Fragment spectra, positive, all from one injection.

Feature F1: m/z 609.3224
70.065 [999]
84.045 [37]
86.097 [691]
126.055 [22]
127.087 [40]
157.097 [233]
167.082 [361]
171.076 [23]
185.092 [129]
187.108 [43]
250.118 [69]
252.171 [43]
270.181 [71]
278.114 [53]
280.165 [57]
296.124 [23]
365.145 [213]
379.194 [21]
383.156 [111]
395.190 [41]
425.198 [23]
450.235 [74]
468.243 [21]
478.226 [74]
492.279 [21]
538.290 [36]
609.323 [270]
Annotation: Best ion formula, uncertain: C28H45N6O9+. Another ion of the same compound would help confirm this. Elutes at 2.8 min.
Fragment ions: 609.323 = C28H45N6O9+ precursor | 450.235 = C21H32N5O6+ | 383.156 = C16H23N4O7+ | 365.145 = C16H21N4O6+ | 280.165 = C14H22N3O3+ | 278.114 = C13H16N3O4+ | 270.181 = C13H24N3O3+ | 252.171 = C13H22N3O2+ | 250.118 = C12H16N3O3+ | 187.108 = C8H15N2O3+ | 185.092 = C8H13N2O3+ | 167.082 = C8H11N2O2+ | 157.097 = C7H13N2O2+ | 127.087 = C6H11N2O+ | 86.097 = C5H12N+ | 70.065 = C4H8N+

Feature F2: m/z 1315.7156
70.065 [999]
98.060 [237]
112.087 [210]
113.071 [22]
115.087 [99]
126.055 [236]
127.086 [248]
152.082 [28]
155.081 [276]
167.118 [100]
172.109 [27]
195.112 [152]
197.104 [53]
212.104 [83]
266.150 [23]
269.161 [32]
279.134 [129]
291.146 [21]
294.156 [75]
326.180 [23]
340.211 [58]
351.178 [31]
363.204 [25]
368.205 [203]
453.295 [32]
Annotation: Low-mass fragments fit 167.118 C9H15N2O+, 155.081 C7H11N2O2+, 127.086 C6H11N2O+, 126.055 C6H8NO2+, 115.087 C5H11N2O+, 112.087 C5H10N3+, 98.060 C5H8NO+, 70.065 C4H8N+. Often a marker: 70.065 (proline immonium); isomers are possible. Elutes at 2.8 min.

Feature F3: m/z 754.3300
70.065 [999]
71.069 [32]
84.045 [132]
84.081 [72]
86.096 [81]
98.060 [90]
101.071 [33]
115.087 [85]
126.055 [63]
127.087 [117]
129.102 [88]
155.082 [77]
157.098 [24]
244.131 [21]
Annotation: Low-mass fragments fit 155.082 C7H11N2O2+, 129.102 C6H13N2O+, 127.087 C6H11N2O+, 126.055 C6H8NO2+, 115.087 C5H11N2O+, 98.060 C5H8NO+, 86.096 C5H12N+, 84.081 C5H10N+, 84.045 C4H6NO+, 70.065 C4H8N+. Often a marker: 70.065 (proline immonium); isomers are possible. Elutes at 2.8 min.

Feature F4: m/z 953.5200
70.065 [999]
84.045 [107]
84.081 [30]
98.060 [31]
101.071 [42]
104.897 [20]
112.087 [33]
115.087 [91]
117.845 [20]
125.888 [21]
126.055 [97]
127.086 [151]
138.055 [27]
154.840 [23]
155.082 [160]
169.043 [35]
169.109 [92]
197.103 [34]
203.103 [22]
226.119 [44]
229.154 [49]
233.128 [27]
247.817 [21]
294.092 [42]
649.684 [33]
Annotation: Best ion formula, uncertain: C45H69N12O11+. This scan alone may not settle the call. Elutes at 2.9 min.
Fragment ions: 229.154 = C11H21N2O3+ | 226.119 = C10H16N3O3+ | 169.109 = C7H13N4O+ | 155.082 = C7H11N2O2+ | 127.086 = C6H11N2O+ | 126.055 = C6H8NO2+ | 115.087 = C5H11N2O+ | 101.071 = C4H9N2O+ | 84.045 = C4H6NO+ | 70.065 = C4H8N+

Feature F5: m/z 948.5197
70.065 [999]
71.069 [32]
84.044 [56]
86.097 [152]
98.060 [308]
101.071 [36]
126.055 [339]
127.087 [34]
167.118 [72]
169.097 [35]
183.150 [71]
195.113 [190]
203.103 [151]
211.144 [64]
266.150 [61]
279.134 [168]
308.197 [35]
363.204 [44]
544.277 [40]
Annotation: Low-mass fragments fit 167.118 C9H15N2O+, 126.055 C6H8NO2+, 98.060 C5H8NO+, 86.097 C5H12N+, 84.044 C4H6NO+, 70.065 C4H8N+. Often a marker: 86.097 (leucine or isoleucine immonium), 70.065 (proline immonium); isomers are possible. Elutes at 2.9 min.

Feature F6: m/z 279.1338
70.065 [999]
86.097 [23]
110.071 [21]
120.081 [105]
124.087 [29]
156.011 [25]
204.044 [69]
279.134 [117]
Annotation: [M+H]+ of C14H18N2O4; probably prolyltyrosine, O=C(O)C(Cc1ccc(O)cc1)NC(=O)C1CCCN1 or a near isomer. Likely class: Carboxylic acids and derivatives. Elutes at 2.9 min.
Ranked candidates for C14H18N2O4 [M+H]+: prolyltyrosine, O=C(O)C(Cc1ccc(O)cc1)NC(=O)C1CCCN1 71% | not listed 29%
Fragment ions: 279.134 = C14H19N2O4+ precursor | 120.081 = C8H10N+ | 70.065 = C4H8N+

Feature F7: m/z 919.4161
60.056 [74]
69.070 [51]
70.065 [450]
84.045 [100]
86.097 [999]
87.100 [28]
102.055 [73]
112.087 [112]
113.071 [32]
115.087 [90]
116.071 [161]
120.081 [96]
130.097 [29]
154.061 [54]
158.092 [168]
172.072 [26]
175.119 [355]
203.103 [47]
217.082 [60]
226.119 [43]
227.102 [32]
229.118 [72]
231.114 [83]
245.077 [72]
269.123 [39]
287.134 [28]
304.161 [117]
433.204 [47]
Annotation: Low-mass fragments fit 158.092 C6H12N3O2+, 120.081 C8H10N+, 116.071 C5H10NO2+, 115.087 C5H11N2O+, 112.087 C5H10N3+, 102.055 C4H8NO2+, 86.097 C5H12N+, 84.045 C4H6NO+, 70.065 C4H8N+, 69.070 C5H9+. Often a marker: 86.097 (leucine or isoleucine immonium), 70.065 (proline immonium); isomers are possible. Elutes at 2.9 min.

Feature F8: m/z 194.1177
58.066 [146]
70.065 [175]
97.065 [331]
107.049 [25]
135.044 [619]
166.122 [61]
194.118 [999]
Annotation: Tentatively (4-carboxyphenyl)methyl-trimethylazanium, C[N+](C)(C)Cc1ccc(C(=O)O)cc1 (C11H16NO2, [M]+). Elutes at 2.9 min.
Ranked candidates for C11H16NO2 [M]+: (4-carboxyphenyl)methyl-trimethylazanium, C[N+](C)(C)Cc1ccc(C(=O)O)cc1 52% | (3-carboxyphenyl)methyl-trimethylazanium, C[N+](C)(C)Cc1cccc(C(=O)O)c1 6% | not listed 42%
Fragment ions: 194.118 = C11H16NO2+ precursor | 166.122 = C10H16NO+ (CO lost) | 135.044 = C8H7O2+ (C3H9N lost) | 107.049 = C7H7O+ (C4H9NO lost) | 97.065 = C6H9O+ (C5H7NO lost) | 70.065 = C4H8N+ | 58.066 = C3H8N+

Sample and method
Species: Homo sapiens
Mass spectrometer: Q Exactive
This injection: extract: 80% methanol; time: 10:00 h; material: saliva
Project: SEED - Saliva Dataset
Tags: saliva, human, SEED
MassIVE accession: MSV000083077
